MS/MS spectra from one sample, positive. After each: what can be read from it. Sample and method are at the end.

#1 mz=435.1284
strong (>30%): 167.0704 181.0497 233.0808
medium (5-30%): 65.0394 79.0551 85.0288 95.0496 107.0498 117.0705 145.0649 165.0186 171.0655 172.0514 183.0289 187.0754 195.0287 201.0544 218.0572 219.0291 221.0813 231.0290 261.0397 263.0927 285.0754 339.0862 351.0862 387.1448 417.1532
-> Ion formula probably C21H23O10+. Collision energy 27.5.
Peak formulas, by exact mass: 351.0862 = C20H15O6+ (CH8O4 lost); 339.0862 = C19H15O6+ (C2H8O4 lost); 285.0754 = C16H13O5+ (C5H10O5 lost); 261.0397 = C13H9O6+ (C8H14O4 lost); 233.0808 = C13H13O4+; 231.0290 = C12H7O5+; 221.0813 = C12H13O4+; 219.0291 = C11H7O5+; 218.0572 = C12H10O4+•; 201.0544 = C12H9O3+; 195.0287 = C9H7O5+; 187.0754 = C12H11O2+; 183.0289 = C8H7O5+; 181.0497 = C9H9O4+; 172.0514 = C11H8O2+•; 171.0655 = C8H11O4+; 167.0704 = C9H11O3+; 165.0186 = C8H5O4+; 145.0649 = C10H9O+; 117.0705 = C9H9+; 107.0498 = C7H7O+; 95.0496 = C6H7O+; 85.0288 = C4H5O2+; 79.0551 = C6H7+; 65.0394 = C5H5+

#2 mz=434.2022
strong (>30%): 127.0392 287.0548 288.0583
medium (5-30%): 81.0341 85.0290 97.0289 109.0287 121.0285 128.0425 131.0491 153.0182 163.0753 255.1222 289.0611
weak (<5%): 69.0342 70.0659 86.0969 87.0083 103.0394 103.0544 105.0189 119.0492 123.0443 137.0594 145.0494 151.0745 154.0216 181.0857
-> Ion formula probably C19H32NO10+. Much of the strong signal is not assigned to this ion. Collision energy 27.5.

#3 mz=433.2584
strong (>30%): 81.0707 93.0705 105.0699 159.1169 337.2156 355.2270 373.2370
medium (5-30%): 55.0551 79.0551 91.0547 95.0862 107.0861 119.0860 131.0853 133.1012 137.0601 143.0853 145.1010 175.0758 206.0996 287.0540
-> Ion C25H37O6+, likely [M+H]+ of C25H36O6; structure open. Likely class: Steroids and steroid derivatives. Collision energy 27.5.
Ranked candidates for C25H36O6 [M+H]+: Oleandrigenin, CC(=O)OC1CC2(O)C3CCC4CC(O)CCC4(C)C3CCC2(C)C1C1=CC(=O)OC1, p=29%; CC(=O)OC1CC2(C)C(C3=CC(=O)OC3)CCC2(O)C2CCC3CC(O)CCC3(C)C12, p=11%; 3-O-Acetylperiplogenin, CC(=O)OC1CCC2(C)C3CCC4(C)C(C5=CC(=O)OC5)CCC4(O)C3CCC2(O)C1, p=9%; CC(=O)OC1CC2C(CCC3CC(O)CCC32C)C2(O)CCC(C3=CC(=O)OC3)C12C, p=4%; something else, p=47%
Peak formulas, by exact mass: 373.2370 = C23H33O4+ (C2H4O2 lost); 355.2270 = C23H31O3+ (C2H6O3 lost); 337.2156 = C23H29O2+ (C2H8O4 lost); 175.0758 = C11H11O2+; 159.1169 = C12H15+; 145.1010 = C11H13+; 143.0853 = C11H11+; 137.0601 = C8H9O2+; 133.1012 = C10H13+; 131.0853 = C10H11+; 119.0860 = C9H11+; 107.0861 = C8H11+; 105.0699 = C8H9+; 95.0862 = C7H11+; 93.0705 = C7H9+; 91.0547 = C7H7+; 81.0707 = C6H9+; 79.0551 = C6H7+; 55.0551 = C4H7+

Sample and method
Source given for the study: Indigofera bungeana
Acquired on: Q Exactive
Dataset: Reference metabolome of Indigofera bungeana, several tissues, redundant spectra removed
